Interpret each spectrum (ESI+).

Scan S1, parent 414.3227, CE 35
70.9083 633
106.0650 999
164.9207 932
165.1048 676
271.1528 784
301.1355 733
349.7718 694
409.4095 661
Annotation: Best ion formula, uncertain: C23H44NO5+. This scan alone may not settle the call. RT 0.7 min.

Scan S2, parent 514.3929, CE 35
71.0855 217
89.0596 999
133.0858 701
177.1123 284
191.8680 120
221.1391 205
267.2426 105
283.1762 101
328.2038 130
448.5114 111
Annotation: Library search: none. No confident formula. Fragments with one fitting formula: 89.0596 C4H9O2+, 71.0855 C5H11+. RT 0.7 min.

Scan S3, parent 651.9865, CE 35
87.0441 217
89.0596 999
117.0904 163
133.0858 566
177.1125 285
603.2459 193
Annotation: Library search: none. No confident formula. Fragments with one fitting formula: 89.0596 C4H9O2+, 87.0441 C4H7O2+. The spectrum may be mixed. RT 0.7 min.

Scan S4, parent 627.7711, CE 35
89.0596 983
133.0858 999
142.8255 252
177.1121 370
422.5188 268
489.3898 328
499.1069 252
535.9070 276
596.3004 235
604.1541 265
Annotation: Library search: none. No confident formula. Fragments with one fitting formula: 89.0596 C4H9O2+. The spectrum may be mixed. RT 0.7 min.

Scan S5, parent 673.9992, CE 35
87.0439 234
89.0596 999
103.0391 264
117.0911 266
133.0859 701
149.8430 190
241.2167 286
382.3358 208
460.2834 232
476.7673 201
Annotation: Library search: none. No confident formula. Fragments with one fitting formula: 117.0911 C6H13O2+, 103.0391 C4H7O3+, 89.0596 C4H9O2+, 87.0439 C4H7O2+. The spectrum may be mixed. RT 0.7 min.

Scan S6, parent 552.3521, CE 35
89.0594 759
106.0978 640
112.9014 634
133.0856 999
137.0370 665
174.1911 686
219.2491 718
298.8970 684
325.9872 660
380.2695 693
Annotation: Best ion formula, uncertain: C30H50NO8+. This scan alone may not settle the call. Much of the strong signal is not assigned to this ion. RT 0.8 min.

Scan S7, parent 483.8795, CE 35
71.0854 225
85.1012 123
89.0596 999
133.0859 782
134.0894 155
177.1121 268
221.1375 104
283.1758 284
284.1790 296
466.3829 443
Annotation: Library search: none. No confident formula. Fragments with one fitting formula: 89.0596 C4H9O2+, 85.1012 C6H13+, 71.0854 C5H11+. The spectrum may be mixed. RT 0.8 min.

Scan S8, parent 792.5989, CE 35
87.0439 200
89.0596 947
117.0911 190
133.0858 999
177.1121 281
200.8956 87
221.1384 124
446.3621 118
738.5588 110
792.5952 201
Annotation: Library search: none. No confident formula. Fragments with one fitting formula: 117.0911 C6H13O2+, 89.0596 C4H9O2+, 87.0439 C4H7O2+. RT 0.8 min.

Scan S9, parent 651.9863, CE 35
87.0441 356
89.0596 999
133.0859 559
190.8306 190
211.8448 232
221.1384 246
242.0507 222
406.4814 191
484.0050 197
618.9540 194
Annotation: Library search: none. No confident formula. Fragments with one fitting formula: 89.0596 C4H9O2+, 87.0441 C4H7O2+. The spectrum may be mixed. RT 0.8 min.

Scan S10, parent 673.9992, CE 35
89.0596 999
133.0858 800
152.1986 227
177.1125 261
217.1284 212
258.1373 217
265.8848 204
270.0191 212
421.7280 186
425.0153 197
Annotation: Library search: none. No confident formula. Fragments with one fitting formula: 89.0596 C4H9O2+. The spectrum may be mixed. RT 0.8 min.

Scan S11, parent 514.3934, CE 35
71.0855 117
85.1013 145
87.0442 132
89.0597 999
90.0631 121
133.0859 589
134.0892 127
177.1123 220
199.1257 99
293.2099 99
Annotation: Ion C25H56NO9+, likely [M+NH4]+ of C25H52O9; structure open. Class: Organooxygen compounds. This scan alone may not settle the call. Estimated probability 0.89. The spectrum may be mixed. RT 0.8 min.
Possible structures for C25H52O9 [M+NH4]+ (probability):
CCCCCCCCCOCCOCCOCCOCCOCCOCCOCCOCCO, p=0.49
something else, p=0.51
Assigned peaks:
71.0855 C5H11+
85.1013 C6H13+
87.0442 C4H7O2+
89.0597 C4H9O2+
177.1123 C8H17O4+

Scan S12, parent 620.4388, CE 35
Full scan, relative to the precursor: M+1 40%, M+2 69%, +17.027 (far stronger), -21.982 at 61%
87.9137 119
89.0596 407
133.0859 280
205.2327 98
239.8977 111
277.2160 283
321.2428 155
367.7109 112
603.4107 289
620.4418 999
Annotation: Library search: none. No confident formula. Precursor loses NH3 to 603.4107. Fragments with one fitting formula: 89.0596 C4H9O2+. RT 0.8 min.

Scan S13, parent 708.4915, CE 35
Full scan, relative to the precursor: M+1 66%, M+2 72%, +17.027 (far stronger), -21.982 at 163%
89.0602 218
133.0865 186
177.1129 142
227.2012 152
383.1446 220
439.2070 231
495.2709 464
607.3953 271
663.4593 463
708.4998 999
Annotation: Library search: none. No confident formula. Fragments with one fitting formula: 89.0602 C4H9O2+. RT 0.8 min.

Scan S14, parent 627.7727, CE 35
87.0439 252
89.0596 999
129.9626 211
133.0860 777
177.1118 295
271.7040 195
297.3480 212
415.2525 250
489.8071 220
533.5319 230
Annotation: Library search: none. No confident formula. Fragments with one fitting formula: 89.0596 C4H9O2+, 87.0439 C4H7O2+. RT 0.8 min.

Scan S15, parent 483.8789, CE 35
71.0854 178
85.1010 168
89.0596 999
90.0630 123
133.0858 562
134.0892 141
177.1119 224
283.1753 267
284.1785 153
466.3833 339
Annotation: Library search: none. No confident formula. Fragments with one fitting formula: 89.0596 C4H9O2+, 85.1010 C6H13+, 71.0854 C5H11+. The spectrum may be mixed. RT 0.8 min.

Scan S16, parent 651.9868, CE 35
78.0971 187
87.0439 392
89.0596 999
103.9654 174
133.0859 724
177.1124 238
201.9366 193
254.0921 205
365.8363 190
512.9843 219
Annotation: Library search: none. No confident formula. Fragments with one fitting formula: 89.0596 C4H9O2+, 87.0439 C4H7O2+. The spectrum may be mixed. RT 0.8 min.

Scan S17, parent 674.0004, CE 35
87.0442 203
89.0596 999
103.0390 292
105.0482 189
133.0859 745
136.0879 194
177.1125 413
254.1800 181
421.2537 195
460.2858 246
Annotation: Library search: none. No confident formula. Fragments with one fitting formula: 103.0390 C4H7O3+, 89.0596 C4H9O2+, 87.0442 C4H7O2+. The spectrum may be mixed. RT 0.8 min.

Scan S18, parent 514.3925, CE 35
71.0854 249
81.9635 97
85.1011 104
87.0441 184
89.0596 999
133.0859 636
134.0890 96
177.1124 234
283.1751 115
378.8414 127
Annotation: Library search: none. No confident formula. Fragments with one fitting formula: 89.0596 C4H9O2+, 87.0441 C4H7O2+, 85.1011 C6H13+, 71.0854 C5H11+. The spectrum may be mixed. RT 0.8 min.

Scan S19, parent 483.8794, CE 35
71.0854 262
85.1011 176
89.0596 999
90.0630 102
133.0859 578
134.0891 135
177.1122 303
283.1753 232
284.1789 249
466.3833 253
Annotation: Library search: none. No confident formula. Fragments with one fitting formula: 89.0596 C4H9O2+, 85.1011 C6H13+, 71.0854 C5H11+. The spectrum may be mixed. RT 0.9 min.

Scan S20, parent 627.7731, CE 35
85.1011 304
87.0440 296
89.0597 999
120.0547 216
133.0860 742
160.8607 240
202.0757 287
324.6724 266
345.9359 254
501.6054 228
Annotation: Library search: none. No confident formula. Fragments with one fitting formula: 89.0597 C4H9O2+, 87.0440 C4H7O2+, 85.1011 C6H13+. The spectrum may be mixed. RT 0.9 min.

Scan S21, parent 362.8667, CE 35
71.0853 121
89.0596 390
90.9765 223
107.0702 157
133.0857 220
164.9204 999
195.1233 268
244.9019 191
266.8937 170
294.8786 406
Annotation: Likely inorganic or metal-containing ion. Estimated probability 0.80. The spectrum may be mixed. RT 0.9 min.

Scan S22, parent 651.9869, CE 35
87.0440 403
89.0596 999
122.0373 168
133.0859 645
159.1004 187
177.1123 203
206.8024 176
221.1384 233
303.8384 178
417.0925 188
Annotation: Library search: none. No confident formula. Fragments with one fitting formula: 89.0596 C4H9O2+, 87.0440 C4H7O2+. The spectrum may be mixed. RT 0.9 min.

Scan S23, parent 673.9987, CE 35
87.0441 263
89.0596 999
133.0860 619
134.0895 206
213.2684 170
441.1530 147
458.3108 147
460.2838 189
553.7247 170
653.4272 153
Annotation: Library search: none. No confident formula. Fragments with one fitting formula: 89.0596 C4H9O2+, 87.0441 C4H7O2+. The spectrum may be mixed. RT 0.9 min.

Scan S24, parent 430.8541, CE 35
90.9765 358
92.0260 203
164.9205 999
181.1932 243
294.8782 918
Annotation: Likely inorganic or metal-containing ion. Estimated probability 0.80. RT 0.9 min.

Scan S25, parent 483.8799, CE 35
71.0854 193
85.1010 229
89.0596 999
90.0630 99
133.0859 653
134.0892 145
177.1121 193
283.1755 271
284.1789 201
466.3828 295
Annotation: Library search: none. No confident formula. Fragments with one fitting formula: 89.0596 C4H9O2+, 85.1010 C6H13+, 71.0854 C5H11+. The spectrum may be mixed. RT 0.9 min.

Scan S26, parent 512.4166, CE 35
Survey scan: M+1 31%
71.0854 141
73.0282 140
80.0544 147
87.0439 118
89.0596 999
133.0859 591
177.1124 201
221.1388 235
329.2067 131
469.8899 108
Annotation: [M+NH4]+ of C26H54O8; a weak lead is Dodecylheptaglycol, CCCCCCCCCCCCOCCOCCOCCOCCOCCOCCOCCO or something close to it. Class: Organooxygen compounds. Estimated probability 0.51. RT 0.9 min.
Possible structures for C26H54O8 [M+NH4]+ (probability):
Dodecylheptaglycol, CCCCCCCCCCCCOCCOCCOCCOCCOCCOCCOCCO, p=0.46
something else, p=0.54
Assigned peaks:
71.0854 C5H11+
73.0282 C3H5O2+
87.0439 C4H7O2+
89.0596 C4H9O2+
177.1124 C8H17O4+
221.1388 C10H21O5+

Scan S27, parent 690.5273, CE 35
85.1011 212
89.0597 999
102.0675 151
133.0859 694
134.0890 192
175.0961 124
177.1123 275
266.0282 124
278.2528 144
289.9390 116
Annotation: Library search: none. No confident formula. Fragments with one fitting formula: 89.0597 C4H9O2+, 85.1011 C6H13+. The spectrum may be mixed. RT 0.9 min.

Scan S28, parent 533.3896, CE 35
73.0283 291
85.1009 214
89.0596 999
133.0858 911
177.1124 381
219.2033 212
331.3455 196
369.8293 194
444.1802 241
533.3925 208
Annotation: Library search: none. No confident formula. Fragments with one fitting formula: 89.0596 C4H9O2+, 85.1009 C6H13+, 73.0283 C3H5O2+. RT 0.9 min.

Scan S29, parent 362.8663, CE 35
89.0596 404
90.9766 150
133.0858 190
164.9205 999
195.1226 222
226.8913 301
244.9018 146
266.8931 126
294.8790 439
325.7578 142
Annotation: Likely inorganic or metal-containing ion. Estimated probability 0.80. The spectrum may be mixed. RT 0.9 min.

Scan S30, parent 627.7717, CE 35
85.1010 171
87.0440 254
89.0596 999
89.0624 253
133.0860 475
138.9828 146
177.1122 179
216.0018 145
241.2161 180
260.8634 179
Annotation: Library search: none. No confident formula. Fragments with one fitting formula: 89.0596 C4H9O2+, 87.0440 C4H7O2+, 85.1010 C6H13+. The spectrum may be mixed. RT 0.9 min.

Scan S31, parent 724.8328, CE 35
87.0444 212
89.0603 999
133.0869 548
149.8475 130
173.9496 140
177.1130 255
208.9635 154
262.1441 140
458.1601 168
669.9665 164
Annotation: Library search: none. No confident formula. Fragments with one fitting formula: 89.0603 C4H9O2+, 87.0444 C4H7O2+. RT 0.9 min.

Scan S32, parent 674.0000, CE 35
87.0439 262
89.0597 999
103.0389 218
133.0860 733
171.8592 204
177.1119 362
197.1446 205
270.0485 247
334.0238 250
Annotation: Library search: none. No confident formula. Fragments with one fitting formula: 103.0389 C4H7O3+, 89.0597 C4H9O2+, 87.0439 C4H7O2+. The spectrum may be mixed. RT 1.0 min.

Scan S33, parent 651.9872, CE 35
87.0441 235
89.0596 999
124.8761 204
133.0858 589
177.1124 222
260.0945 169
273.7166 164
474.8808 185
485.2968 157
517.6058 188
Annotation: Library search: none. No confident formula. Fragments with one fitting formula: 89.0596 C4H9O2+, 87.0441 C4H7O2+. The spectrum may be mixed. RT 1.0 min.

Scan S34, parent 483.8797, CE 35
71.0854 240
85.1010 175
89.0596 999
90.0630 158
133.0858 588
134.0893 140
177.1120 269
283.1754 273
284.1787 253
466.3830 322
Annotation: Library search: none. No confident formula. Fragments with one fitting formula: 89.0596 C4H9O2+, 85.1010 C6H13+, 71.0854 C5H11+. The spectrum may be mixed. RT 1.0 min.

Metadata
Sample origin: Homo sapiens
Instrument: Obitrap ID-X Tribrid
Study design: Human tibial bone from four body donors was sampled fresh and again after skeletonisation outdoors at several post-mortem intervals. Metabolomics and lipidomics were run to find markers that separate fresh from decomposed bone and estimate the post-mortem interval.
Material: tibial bone
Time: 2-10 days (fresh, pre-placement)
Clinical group: deceased body donor
Method: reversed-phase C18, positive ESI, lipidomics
Decomposition stage: Fresh
Project: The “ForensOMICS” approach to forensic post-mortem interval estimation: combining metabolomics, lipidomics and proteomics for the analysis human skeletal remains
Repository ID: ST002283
